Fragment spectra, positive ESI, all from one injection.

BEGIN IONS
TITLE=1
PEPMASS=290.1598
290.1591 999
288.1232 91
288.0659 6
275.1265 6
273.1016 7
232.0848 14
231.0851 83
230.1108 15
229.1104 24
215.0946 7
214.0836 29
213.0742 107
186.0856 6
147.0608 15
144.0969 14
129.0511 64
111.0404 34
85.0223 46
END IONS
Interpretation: Composition C13H24NO6+; not identified further. This scan alone may not settle the call. Eluted at 50 s.

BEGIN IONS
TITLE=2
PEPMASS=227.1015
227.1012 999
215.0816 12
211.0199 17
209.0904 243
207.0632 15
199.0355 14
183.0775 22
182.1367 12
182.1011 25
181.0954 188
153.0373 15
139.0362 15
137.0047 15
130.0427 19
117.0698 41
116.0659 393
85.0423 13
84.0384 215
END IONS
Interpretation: Composition C10H15N2O4+; not identified further. This scan alone may not settle the call. Eluted at 50 s.

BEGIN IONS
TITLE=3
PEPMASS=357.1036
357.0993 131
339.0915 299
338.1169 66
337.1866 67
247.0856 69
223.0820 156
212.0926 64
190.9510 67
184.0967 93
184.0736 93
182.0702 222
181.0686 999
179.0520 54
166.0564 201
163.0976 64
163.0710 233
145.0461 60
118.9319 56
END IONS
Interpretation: Formula candidates: C13H17N4O8+ (score 0.54, explains 82%). Top candidate: [M+H]+ of C13H16N4O8. Under C13H17N4O8+: fragments: 339.0915 C13H15N4O7+, 212.0926 C10H14NO4+, 184.0967 C9H14NO3+, 163.0976 C8H11N4+, 163.0710 C5H11N2O4+. Mass differences fit H2O to 339.0915, C6H8O6 to 181.0686. Eluted at 50 s.

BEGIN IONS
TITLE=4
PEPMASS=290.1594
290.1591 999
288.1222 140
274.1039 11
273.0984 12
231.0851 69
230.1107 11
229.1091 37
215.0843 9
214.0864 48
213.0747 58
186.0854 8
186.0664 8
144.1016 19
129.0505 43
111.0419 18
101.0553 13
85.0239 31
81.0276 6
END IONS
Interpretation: Best ion formula, uncertain: C13H24NO6+. This scan alone may not settle the call. Eluted at 50 s.

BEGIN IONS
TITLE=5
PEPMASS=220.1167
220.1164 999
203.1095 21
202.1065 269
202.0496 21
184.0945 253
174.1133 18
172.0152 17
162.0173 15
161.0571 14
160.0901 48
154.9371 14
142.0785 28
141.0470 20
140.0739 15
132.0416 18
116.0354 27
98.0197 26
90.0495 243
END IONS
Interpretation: C9H18NO5+; most likely C9H17NO5 as [M+H]+. No structure assigned. (p = 0.71). Eluted at 52 s.
Annotated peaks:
- 116.0354 C4H6NO3+ loss of C5H12O2
- 174.1133 C8H16NO3+ loss of CH2O2
- 184.0945 C9H14NO3+ loss of 2 H2O
- 202.1065 C9H16NO4+ loss of H2O
- 220.1164 C9H18NO5+ (precursor)
Chance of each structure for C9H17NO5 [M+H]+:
- pantothenic acid, CC(C)(CO)C(O)C(=O)NCCC(=O)O 0.26
- Hyacinthacine c4, CC1C(O)C(O)C2C(O)C(O)C(CO)N12 0.12
- other 0.62

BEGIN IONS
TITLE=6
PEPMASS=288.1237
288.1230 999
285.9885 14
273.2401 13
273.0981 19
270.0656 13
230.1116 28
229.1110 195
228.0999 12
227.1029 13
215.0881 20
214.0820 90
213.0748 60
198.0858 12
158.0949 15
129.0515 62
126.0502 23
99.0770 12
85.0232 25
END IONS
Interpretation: C16H18NO4+; most likely C16H17NO4 as [M+H]+. No structure assigned. Eluted at 52 s.

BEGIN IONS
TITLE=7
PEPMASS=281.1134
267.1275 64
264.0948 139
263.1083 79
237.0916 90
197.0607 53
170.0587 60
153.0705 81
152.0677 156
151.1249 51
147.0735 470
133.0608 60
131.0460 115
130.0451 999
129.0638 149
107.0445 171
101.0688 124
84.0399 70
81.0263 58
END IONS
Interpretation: C13H17N2O5+; most likely C13H16N2O5 as [M+H]+. No structure assigned. Much of the strong signal is not assigned to this ion. Eluted at 52 s.

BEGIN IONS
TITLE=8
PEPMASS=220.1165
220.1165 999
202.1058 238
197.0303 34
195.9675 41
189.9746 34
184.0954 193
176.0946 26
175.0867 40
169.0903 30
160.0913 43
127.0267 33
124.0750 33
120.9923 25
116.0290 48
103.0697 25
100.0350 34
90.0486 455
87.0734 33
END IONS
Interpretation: Best ion formula, uncertain: C9H18NO5+. Eluted at 54 s.

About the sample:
Sample origin: Homo sapiens
Acquired on: maXis
Clinical group: healthy
Material: urine
Title: DrugMetabolism
Accession: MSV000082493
